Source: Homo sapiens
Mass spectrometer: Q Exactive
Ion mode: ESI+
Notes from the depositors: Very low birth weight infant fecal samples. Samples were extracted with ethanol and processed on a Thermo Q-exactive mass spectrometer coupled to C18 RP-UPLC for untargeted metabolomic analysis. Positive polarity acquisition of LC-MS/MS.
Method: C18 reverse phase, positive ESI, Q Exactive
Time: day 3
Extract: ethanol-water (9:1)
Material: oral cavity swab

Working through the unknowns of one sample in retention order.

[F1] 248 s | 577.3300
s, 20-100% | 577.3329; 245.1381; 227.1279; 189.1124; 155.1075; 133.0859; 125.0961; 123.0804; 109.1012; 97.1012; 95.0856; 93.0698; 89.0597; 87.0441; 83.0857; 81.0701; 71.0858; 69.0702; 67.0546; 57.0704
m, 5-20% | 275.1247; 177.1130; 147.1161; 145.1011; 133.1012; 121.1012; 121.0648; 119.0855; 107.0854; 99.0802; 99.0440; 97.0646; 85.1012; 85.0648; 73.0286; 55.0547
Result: Small ions: 155.1075 C9H15O2+, 145.1011 C11H13+, 133.1012 C10H13+, 121.1012 C9H13+, 119.0855 C9H11+, 109.1012 C8H13+, 107.0854 C8H11+, 97.1012 C7H13+, 95.0856 C7H11+, 93.0698 C7H9+, 89.0597 C4H9O2+, 87.0441 C4H7O2+, 85.1012 C6H13+, 83.0857 C6H11+, 81.0701 C6H9+, 73.0286 C3H5O2+, 71.0858 C5H11+, 69.0702 C5H9+, 67.0546 C5H7+, 57.0704 C4H9+, 55.0547 C4H7+. Possible markers: 89.0597 (polyethylene glycol unit). Formula: undetermined. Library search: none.

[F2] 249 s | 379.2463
s, 20-100% | 379.2454 [C22H35O5+ (precursor)]; 337.1054; 163.0754 [C10H11O2+]
m, 5-20% | 339.1844; 338.1074; 337.2361 [C20H33O4+ (loss of C2H2O)]; 319.2247 [C20H31O3+ (loss of C2H4O2)]; 317.2090 [C20H29O3+ (loss of C2H6O2)]; 282.2794; 125.0969 [C8H13O+]; 121.1012 [C9H13+]; 109.1014 [C8H13+]; 107.0856 [C8H11+]; 105.0334 [C7H5O+]; 99.0808 [C6H11O+]; 98.9843; 97.1012 [C7H13+]; 95.0856 [C7H11+]; 93.0699 [C7H9+]; 89.0599; 83.0856 [C6H11+]; 81.0700 [C6H9+]; 71.0858 [C5H11+]; 69.0703 [C5H9+]; 57.0704 [C4H9+]
w, 0-5% | 361.2368 [C22H33O4+ (loss of H2O)]; 199.1326 [C11H19O3+ (loss of C11H16O2)]; 147.1171 [C11H15+]; 125.0602 [C7H9O2+]; 123.0808 [C8H11O+]; 119.0856 [C9H11+]; 113.0601 [C6H9O2+]; 109.0650 [C7H9O+]; 105.0701 [C8H9+]; 82.9452; 67.0547 [C5H7+]
Result: Ion formula probably C22H35O5+. A better scan would help confirm this.

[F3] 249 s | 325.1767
s, 20-100% | 213.0523 [C6H14O6P+ (loss of C8H16)]; 156.9898 [C2H6O6P+ (loss of C12H24)]; 138.9791 [C2H4O5P+ (loss of C12H26O)]
m, 5-20% | 251.0700; 223.0752; 179.0855; 149.0598 [C9H9O2+ (loss of C5H21O4P)]; 143.1067 [C8H15O2+ (loss of C6H15O4P)]; 98.9842 [H4O4P+]; 95.0856 [C7H11+]; 81.0701 [C6H9+]; 57.0704 [C4H9+]
w, 0-5% | 307.2626; 307.2262; 269.1150 [C10H22O6P+ (loss of C4H8)]; 109.1012 [C8H13+]
Result: Likely formula C14H29O6P ([M+H]+, ion C14H30O6P+).

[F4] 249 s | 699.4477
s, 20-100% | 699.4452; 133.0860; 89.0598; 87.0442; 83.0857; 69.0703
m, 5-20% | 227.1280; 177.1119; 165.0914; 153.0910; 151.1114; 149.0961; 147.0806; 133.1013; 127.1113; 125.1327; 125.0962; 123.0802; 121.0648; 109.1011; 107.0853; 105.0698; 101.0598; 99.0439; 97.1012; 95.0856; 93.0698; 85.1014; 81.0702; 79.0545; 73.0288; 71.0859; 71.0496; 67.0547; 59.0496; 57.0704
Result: Small ions: 133.1013 C10H13+, 125.1327 C9H17+, 109.1011 C8H13+, 107.0853 C8H11+, 105.0698 C8H9+, 97.1012 C7H13+, 95.0856 C7H11+, 93.0698 C7H9+, 89.0598 C4H9O2+, 87.0442 C4H7O2+, 85.1014 C6H13+, 83.0857 C6H11+, 81.0702 C6H9+, 79.0545 C6H7+, 73.0288 C3H5O2+, 71.0859 C5H11+, 69.0703 C5H9+, 67.0547 C5H7+, 59.0496 C3H7O+, 57.0704 C4H9+. Possible markers: 89.0598 (polyethylene glycol unit). Formula candidates: C41H63O9+ 0.13. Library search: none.

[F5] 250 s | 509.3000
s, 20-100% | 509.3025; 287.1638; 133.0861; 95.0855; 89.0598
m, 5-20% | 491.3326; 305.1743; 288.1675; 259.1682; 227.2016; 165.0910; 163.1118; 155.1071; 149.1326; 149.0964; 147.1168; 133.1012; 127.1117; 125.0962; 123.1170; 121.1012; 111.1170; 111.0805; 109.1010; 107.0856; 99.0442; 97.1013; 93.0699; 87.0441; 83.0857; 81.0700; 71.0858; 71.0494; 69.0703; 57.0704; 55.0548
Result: Small ions: 149.1326 C11H17+, 147.1168 C11H15+, 133.1012 C10H13+, 123.1170 C9H15+, 121.1012 C9H13+, 111.1170 C8H15+, 109.1010 C8H13+, 107.0856 C8H11+, 97.1013 C7H13+, 95.0855 C7H11+, 93.0699 C7H9+, 89.0598 C4H9O2+, 87.0441 C4H7O2+, 83.0857 C6H11+, 81.0700 C6H9+, 71.0858 C5H11+, 69.0703 C5H9+, 57.0704 C4H9+, 55.0548 C4H7+. Possible markers: 89.0598 (polyethylene glycol unit). Formula: undetermined. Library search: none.

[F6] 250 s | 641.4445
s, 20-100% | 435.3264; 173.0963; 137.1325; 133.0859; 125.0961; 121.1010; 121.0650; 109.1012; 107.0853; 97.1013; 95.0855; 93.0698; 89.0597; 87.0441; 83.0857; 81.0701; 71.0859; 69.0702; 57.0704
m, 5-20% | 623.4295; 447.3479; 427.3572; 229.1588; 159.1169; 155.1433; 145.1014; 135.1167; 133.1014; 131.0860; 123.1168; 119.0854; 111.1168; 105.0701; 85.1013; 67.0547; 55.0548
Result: Small ions: 159.1169 C12H15+, 145.1014 C11H13+, 137.1325 C10H17+, 135.1167 C10H15+, 133.1014 C10H13+, 131.0860 C10H11+, 123.1168 C9H15+, 121.1010 C9H13+, 119.0854 C9H11+, 111.1168 C8H15+, 109.1012 C8H13+, 107.0853 C8H11+, 105.0701 C8H9+, 97.1013 C7H13+, 95.0855 C7H11+, 93.0698 C7H9+, 89.0597 C4H9O2+, 87.0441 C4H7O2+, 85.1013 C6H13+, 83.0857 C6H11+, 81.0701 C6H9+, 71.0859 C5H11+, 69.0702 C5H9+, 67.0547 C5H7+, 57.0704 C4H9+, 55.0548 C4H7+. Possible markers: 89.0597 (polyethylene glycol unit). Formula candidates: C32H65O12+ 0.15. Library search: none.

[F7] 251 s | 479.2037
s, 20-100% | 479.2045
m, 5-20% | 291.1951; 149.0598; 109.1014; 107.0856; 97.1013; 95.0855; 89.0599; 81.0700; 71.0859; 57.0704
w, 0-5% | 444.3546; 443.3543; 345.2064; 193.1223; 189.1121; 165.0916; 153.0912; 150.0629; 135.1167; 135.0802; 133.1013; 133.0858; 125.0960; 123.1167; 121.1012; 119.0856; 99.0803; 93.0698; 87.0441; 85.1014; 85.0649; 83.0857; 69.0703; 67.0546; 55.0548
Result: Small ions: 135.1167 C10H15+, 133.1013 C10H13+, 123.1167 C9H15+, 121.1012 C9H13+, 119.0856 C9H11+, 109.1014 C8H13+, 107.0856 C8H11+, 97.1013 C7H13+, 95.0855 C7H11+, 93.0698 C7H9+, 89.0599 C4H9O2+, 87.0441 C4H7O2+, 85.1014 C6H13+, 83.0857 C6H11+, 81.0700 C6H9+, 71.0859 C5H11+, 69.0703 C5H9+, 67.0546 C5H7+, 57.0704 C4H9+, 55.0548 C4H7+. Possible markers: 89.0599 (polyethylene glycol unit). Formula candidates: C21H36O10P+ 0.20; C28H31O7+ 0.09. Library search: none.

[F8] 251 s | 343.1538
s, 20-100% | 163.0752 [C10H11O2+ (loss of C10H12O3)]; 105.0334 [C7H5O+]
m, 5-20% | 164.0786; 106.0367
Result: Tentatively Di(propylene glycol) dibenzoate, CC(COCC(C)OC(=O)c1ccccc1)OC(=O)c1ccccc1 (C20H22O5, [M+H]+).
Possible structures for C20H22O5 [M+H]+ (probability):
  61% Di(propylene glycol) dibenzoate, CC(COCC(C)OC(=O)c1ccccc1)OC(=O)c1ccccc1
  11% 2-(2-benzoyloxypropoxy)propyl benzoate, CC(COC(=O)c1ccccc1)OCC(C)OC(=O)c1ccccc1
  10% 3-(3-benzoyloxypropoxy)propyl benzoate, O=C(OCCCOCCCOC(=O)c1ccccc1)c1ccccc1
  9% 2-(1-benzoyloxypropan-2-yloxy)propyl benzoate, CC(COC(=O)c1ccccc1)OC(C)COC(=O)c1ccccc1
  9% something else

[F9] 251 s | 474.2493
s, 20-100% | 405.1617; 387.1514; 291.1585 [C17H23O4+ (loss of C9H13NO3)]; 265.1431 [C15H21O4+]; 247.1326 [C15H19O3+]; 149.0597 [C9H9O2+]; 105.0335 [C7H5O+]
m, 5-20% | 457.3299; 388.1537; 369.1417; 292.1617; 266.1474; 248.1369; 211.1122 [C15H15O+]; 183.1168 [C14H15+]; 163.0754 [C10H11O2+]; 150.0632; 145.0649 [C10H9O+]; 131.0854 [C10H11+]; 129.0698 [C10H9+]; 125.0959 [C8H13O+]; 117.0699 [C9H9+]; 109.1011 [C8H13+]; 107.0856 [C8H11+]; 106.0364; 99.0803 [C6H11O+]; 97.1012 [C7H13+]; 95.0856 [C7H11+]; 93.0700 [C7H9+]; 91.0542 [C7H7+]; 83.0858 [C6H11+]; 81.0700 [C6H9+]; 71.0859 [C5H11+]; 69.0701 [C5H9+]; 67.0546 [C5H7+]; 57.0704 [C4H9+]
Result: Ion formula probably C26H36NO7+.

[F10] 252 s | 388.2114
s, 20-100% | 353.2688; 279.2314; 163.0754 [C10H11O2+]; 109.1014 [C8H13+]; 105.0335 [C7H5O+]; 95.0855 [C7H11+]; 81.0700 [C6H9+]
m, 5-20% | 354.2730; 261.2207; 189.1125 [C9H17O4+ (loss of C13H13NO)]; 164.0789; 149.1327 [C11H17+]; 147.1165 [C11H15+]; 137.1320 [C10H17+]; 135.1170 [C10H15+]; 133.1012 [C10H13+]; 123.1170 [C9H15+]; 121.1014 [C9H13+]; 107.0854 [C8H11+]; 99.0803 [C6H11O+]; 97.1011 [C7H13+]; 93.0698 [C7H9+]; 83.0856 [C6H11+]; 79.0545 [C6H7+]; 71.0857 [C5H11+]; 69.0700 [C5H9+]; 67.0546 [C5H7+]; 57.0704 [C4H9+]; 55.0547 [C4H7+]
Result: Composition C22H30NO5+; not identified further. A better scan would help confirm this.

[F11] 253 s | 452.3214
s, 20-100% | 317.1956; 255.1590; 217.1071 [C10H17O5+]; 163.1329 [C8H19O3+ from *OCCOCCOCCCC]; 155.0703 [C8H11O3+]; 145.1223 [C8H17O2+ from *CCOCCOCCCC]; 107.0703 [C4H11O3+]; 89.0598 [C4H9O2+]
m, 5-20% | 318.1990; 273.1691; 261.1329; 173.0809 [C8H13O4+]; 164.1363; 157.0860 [C8H13O3+]; 156.0736; 146.1258; 111.0440 [C6H7O2+]; 101.0961 [C6H13O+ from *CCOCCCC]; 83.0857 [C6H11+]; 57.0704 [C4H9+ from *CCCC]; 55.0547 [C4H7+]
w, 0-5% | 73.0650 [C4H9O+ from *OCCCC]
Result: [M+NH4]+ of C22H42O8, probably Bis[2-(2-butoxyethoxy)ethyl] hexandioate, CCCCOCCOCCOC(=O)CCCCC(=O)OCCOCCOCCCC.
Possible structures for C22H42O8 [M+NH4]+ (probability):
  71% Bis[2-(2-butoxyethoxy)ethyl] hexandioate, CCCCOCCOCCOC(=O)CCCCC(=O)OCCOCCOCCCC
  3% bis[2-(2-butoxyethoxy)ethyl] 2-propylpropanedioate, CCCCOCCOCCOC(=O)C(CCC)C(=O)OCCOCCOCCCC
  26% something else

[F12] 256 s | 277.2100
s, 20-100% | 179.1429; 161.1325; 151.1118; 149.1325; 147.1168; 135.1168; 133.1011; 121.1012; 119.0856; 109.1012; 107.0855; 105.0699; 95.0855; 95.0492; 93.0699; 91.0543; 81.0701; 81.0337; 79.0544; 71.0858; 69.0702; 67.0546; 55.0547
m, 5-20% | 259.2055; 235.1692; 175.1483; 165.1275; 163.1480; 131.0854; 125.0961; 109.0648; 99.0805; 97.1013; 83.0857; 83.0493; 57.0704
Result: Small ions: 71.0858 C5H11+, 69.0702 C5H9+, 67.0546 C5H7+, 57.0704 C4H9+, 55.0547 C4H7+. Formula candidates: C13H29N2O4+ 0.09. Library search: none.

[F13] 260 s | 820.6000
s, 20-100% | 133.0859 [C6H13O3+]; 89.0598 [C4H9O2+]; 85.1013 [C6H13+]; 71.0859 [C5H11+]; 57.0704 [C4H9+]
m, 5-20% | 177.1122 [C8H17O4+]; 117.0910 [C6H13O2+]; 99.1169 [C7H15+]; 87.0442 [C4H7O2+]; 73.0651 [C4H9O+]
w, 0-5% | 447.3472 [C28H47O4+]; 131.0703 [C6H11O3+]; 111.1169 [C8H15+]; 97.1012 [C7H13+]; 69.0703 [C5H9+]
Result: Likely formula C40H82O15 ([M+NH4]+, ion C40H86NO15+).
Possible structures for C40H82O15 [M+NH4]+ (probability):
  42% CCCCCCCCCCCCOCCOCCOCCOCCOCCOCCOCCOCCOCCOCCOCCOCCOCCOCCO
  58% something else

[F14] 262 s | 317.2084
s, 20-100% | 317.2086 [C18H30NaO3+ (precursor)]
m, 5-20% | 150.0632; 149.0598 [C9H9O2+ (loss of C9H21NaO)]
w, 0-5% | 299.1993 [C18H28NaO2+ (loss of H2O)]; 263.2366; 253.1943; 245.2261; 213.0797; 151.0966; 151.0646; 147.1168 [C11H15+ (loss of C7H15NaO3)]; 133.1007 [C10H13+ (loss of C8H17NaO3)]; 123.1167 [C9H15+ (loss of C9H15NaO3)]; 123.0802 [C8H11O+ (loss of C10H19NaO2)]; 121.1012 [C9H13+ (loss of C9H17NaO3)]; 119.0856 [C9H11+ (loss of C9H19NaO3)]; 111.1170 [C8H15+]; 109.1014 [C8H13+]; 106.0370; 105.0335 [C7H5O+]; 97.1013 [C7H13+]; 95.0855 [C7H11+]; 89.0597; 85.1013 [C6H13+]; 83.0857 [C6H11+]; 81.0702 [C6H9+]; 71.0858 [C5H11+]; 69.0703 [C5H9+]; 57.0703 [C4H9+]; 55.0547 [C4H7+]
Result: Ion formula probably C18H30NaO3+. Another ion of the same compound would help confirm this.

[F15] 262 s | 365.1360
s, 20-100% | 365.1361 [C20H22NaO5+ (precursor)]
m, 5-20% | 241.2163
w, 0-5% | 349.2941; 333.2032; 243.0991 [C13H16NaO3+ (loss of C7H6O2)]; 242.2204; 195.1226; 179.1796; 149.0598 [C9H9O2+]; 133.0860; 123.1165 [C9H15+]; 109.1011 [C8H13+]; 105.0333 [C7H5O+]; 97.1011 [C7H13+]; 95.0855 [C7H11+]; 89.0598; 87.0441 [C4H7O2+]; 85.1013 [C6H13+]; 84.0446; 83.0856 [C6H11+]; 81.0700 [C6H9+]; 71.0859 [C5H11+]; 69.0701 [C5H9+]; 57.0704 [C4H9+]
Result: Likely formula C20H22O5 ([M+Na]+, ion C20H22NaO5+). A better scan would help confirm this.

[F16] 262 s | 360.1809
s, 20-100% | 163.0754 [C10H11O2+ (loss of C10H15NO3)]; 105.0335 [C7H5O+]
m, 5-20% | 164.0788
Result: Tentatively Di(propylene glycol) dibenzoate, CC(COCC(C)OC(=O)c1ccccc1)OC(=O)c1ccccc1 (C20H22O5, [M+NH4]+). Class: Benzene and substituted derivatives.
Possible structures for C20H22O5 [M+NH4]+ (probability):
  63% Di(propylene glycol) dibenzoate, CC(COCC(C)OC(=O)c1ccccc1)OC(=O)c1ccccc1
  14% 2-(2-benzoyloxypropoxy)propyl benzoate, CC(COC(=O)c1ccccc1)OCC(C)OC(=O)c1ccccc1
  6% 2-(1-benzoyloxypropan-2-yloxy)propyl benzoate, CC(COC(=O)c1ccccc1)OC(C)COC(=O)c1ccccc1
  4% 3-(3-benzoyloxypropoxy)propyl benzoate, O=C(OCCCOCCCOC(=O)c1ccccc1)c1ccccc1
  13% something else
